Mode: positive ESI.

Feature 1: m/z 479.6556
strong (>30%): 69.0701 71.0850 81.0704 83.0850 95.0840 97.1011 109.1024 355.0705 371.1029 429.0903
Small ions: 97.1011 C7H13+, 81.0704 C6H9+, 69.0701 C5H9+. No formula scored well. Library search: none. tR 13.4 min.

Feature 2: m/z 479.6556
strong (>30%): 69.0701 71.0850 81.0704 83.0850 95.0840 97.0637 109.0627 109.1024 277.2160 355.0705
Small ions: 81.0704 C6H9+, 69.0701 C5H9+. No formula scored well. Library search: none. tR 13.4 min.

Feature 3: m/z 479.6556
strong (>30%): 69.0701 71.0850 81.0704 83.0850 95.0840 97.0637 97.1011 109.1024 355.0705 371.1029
Small ions: 97.1011 C7H13+, 81.0704 C6H9+, 69.0701 C5H9+. No formula scored well. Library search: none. tR 13.4 min.

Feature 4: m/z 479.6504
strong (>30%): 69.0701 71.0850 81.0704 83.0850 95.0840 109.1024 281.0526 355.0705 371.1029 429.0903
Small ions: 81.0704 C6H9+, 69.0701 C5H9+. No formula scored well. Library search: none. tR 13.4 min.

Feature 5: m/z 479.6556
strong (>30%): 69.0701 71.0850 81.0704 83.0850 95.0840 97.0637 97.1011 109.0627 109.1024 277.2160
Small ions: 97.1011 C7H13+, 81.0704 C6H9+, 69.0701 C5H9+. No formula scored well. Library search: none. tR 13.4 min.

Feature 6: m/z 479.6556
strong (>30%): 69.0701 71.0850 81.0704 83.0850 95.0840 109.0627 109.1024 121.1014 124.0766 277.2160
Reads as siloxane background ion. A better scan would help confirm this. Confidence 0.93. tR 13.5 min.

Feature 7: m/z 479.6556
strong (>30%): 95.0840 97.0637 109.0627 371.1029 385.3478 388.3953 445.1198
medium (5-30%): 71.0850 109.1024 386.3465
Reads as siloxane background ion. A better scan would help confirm this. Confidence 0.93. tR 13.4 min.

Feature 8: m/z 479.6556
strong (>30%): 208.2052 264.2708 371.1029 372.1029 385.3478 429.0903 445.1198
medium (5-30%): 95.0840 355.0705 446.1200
No formula scored well. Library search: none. tR 13.4 min.

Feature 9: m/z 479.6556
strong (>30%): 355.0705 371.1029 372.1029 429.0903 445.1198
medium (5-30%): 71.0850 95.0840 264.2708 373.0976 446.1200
Reads as siloxane background ion. A better scan would help confirm this. Confidence 0.93. tR 13.4 min.

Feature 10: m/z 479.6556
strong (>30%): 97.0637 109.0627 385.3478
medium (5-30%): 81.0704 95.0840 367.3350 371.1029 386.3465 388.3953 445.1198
Reads as siloxane background ion. A better scan would help confirm this. Confidence 0.93. tR 13.4 min.

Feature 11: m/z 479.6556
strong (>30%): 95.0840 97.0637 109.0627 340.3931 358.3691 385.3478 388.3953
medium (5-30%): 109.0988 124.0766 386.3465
Reads as siloxane background ion. A better scan would help confirm this. Confidence 0.93. tR 13.5 min.

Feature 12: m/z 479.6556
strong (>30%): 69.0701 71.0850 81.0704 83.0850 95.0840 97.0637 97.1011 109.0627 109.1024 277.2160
Small ions: 97.1011 C7H13+, 81.0704 C6H9+, 69.0701 C5H9+. No formula scored well. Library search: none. tR 13.5 min.

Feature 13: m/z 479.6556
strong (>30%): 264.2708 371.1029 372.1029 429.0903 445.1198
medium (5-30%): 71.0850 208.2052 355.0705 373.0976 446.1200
No formula scored well. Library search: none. tR 13.4 min.

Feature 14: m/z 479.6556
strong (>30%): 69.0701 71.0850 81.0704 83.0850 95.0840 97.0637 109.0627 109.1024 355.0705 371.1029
Small ions: 81.0704 C6H9+, 69.0701 C5H9+. No formula scored well. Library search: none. tR 13.4 min.

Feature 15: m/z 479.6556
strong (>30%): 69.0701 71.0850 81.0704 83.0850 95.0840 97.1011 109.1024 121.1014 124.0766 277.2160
Reads as siloxane background ion. A better scan would help confirm this. Confidence 0.93. tR 13.5 min.

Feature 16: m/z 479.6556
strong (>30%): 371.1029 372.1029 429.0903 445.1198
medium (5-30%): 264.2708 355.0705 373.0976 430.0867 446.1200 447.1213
Reads as siloxane background ion. A better scan would help confirm this. Confidence 0.93. tR 13.3 min.

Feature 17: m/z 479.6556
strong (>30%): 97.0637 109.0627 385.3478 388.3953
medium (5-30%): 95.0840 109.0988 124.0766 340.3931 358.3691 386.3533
Reads as siloxane background ion. A better scan would help confirm this. Confidence 0.93. tR 13.4 min.

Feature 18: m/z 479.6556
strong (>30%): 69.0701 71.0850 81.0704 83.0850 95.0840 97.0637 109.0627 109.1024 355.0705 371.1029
Small ions: 81.0704 C6H9+, 69.0701 C5H9+. No formula scored well. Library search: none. tR 13.4 min.

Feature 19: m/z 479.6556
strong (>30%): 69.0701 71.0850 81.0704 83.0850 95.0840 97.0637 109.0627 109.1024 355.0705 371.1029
Small ions: 81.0704 C6H9+, 69.0701 C5H9+. No formula scored well. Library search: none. tR 13.4 min.

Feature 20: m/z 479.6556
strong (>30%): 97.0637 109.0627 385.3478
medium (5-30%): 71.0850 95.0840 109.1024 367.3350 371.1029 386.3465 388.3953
Reads as siloxane background ion. A better scan would help confirm this. Confidence 0.93. tR 13.4 min.

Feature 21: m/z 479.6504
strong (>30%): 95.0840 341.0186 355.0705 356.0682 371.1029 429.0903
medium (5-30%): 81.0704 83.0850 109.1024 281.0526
Small ions: 81.0704 C6H9+. No formula scored well. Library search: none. tR 13.4 min.

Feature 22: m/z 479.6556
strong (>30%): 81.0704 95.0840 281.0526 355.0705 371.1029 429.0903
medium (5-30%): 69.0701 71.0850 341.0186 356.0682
Small ions: 81.0704 C6H9+, 69.0701 C5H9+. No formula scored well. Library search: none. tR 13.4 min.

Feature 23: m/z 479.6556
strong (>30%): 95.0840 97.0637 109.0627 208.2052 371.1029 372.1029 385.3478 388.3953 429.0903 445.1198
No formula scored well. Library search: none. tR 13.4 min.

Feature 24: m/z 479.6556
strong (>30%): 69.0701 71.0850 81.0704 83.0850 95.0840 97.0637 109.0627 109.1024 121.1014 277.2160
Small ions: 121.1014 C9H13+, 81.0704 C6H9+, 69.0701 C5H9+. No formula scored well. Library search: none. tR 13.4 min.

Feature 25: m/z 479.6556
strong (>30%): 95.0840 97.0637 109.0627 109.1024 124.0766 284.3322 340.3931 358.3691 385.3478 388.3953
Reads as siloxane background ion. A better scan would help confirm this. Confidence 0.93. tR 13.5 min.

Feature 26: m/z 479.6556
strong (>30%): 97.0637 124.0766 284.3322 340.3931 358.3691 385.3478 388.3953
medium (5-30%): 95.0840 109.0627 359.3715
Reads as siloxane background ion. A better scan would help confirm this. Confidence 0.93. tR 13.5 min.

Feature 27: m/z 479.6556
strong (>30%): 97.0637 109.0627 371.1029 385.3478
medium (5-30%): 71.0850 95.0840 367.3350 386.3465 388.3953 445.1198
Reads as siloxane background ion. A better scan would help confirm this. Confidence 0.93. tR 13.4 min.

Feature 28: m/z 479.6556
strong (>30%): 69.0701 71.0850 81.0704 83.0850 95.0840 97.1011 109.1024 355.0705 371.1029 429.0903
Small ions: 97.1011 C7H13+, 81.0704 C6H9+, 69.0701 C5H9+. No formula scored well. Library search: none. tR 13.4 min.

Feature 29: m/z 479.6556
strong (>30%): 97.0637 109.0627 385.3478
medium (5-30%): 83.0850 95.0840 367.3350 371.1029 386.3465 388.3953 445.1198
Reads as siloxane background ion. A better scan would help confirm this. Confidence 0.93. tR 13.4 min.

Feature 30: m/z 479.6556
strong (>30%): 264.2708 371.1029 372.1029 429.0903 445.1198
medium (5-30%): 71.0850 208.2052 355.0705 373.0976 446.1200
No formula scored well. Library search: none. tR 13.4 min.

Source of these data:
Organism listed for the study: Water
Method: in-house method, reversed-phase LC-HRMS
Material: river water passive sampler extract
Repository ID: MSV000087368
